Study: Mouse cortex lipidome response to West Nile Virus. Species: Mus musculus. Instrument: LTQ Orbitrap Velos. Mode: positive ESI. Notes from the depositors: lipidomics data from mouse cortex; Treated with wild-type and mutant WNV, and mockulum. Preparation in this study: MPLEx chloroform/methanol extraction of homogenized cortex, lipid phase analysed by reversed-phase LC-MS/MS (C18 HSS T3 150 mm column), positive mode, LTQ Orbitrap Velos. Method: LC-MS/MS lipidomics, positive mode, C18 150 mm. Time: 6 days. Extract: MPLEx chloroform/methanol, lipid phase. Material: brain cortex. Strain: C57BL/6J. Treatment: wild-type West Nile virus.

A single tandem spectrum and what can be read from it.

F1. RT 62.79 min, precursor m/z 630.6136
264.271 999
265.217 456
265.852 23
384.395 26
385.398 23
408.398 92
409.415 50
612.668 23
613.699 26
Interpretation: Ion formula probably C42H80NO2+.
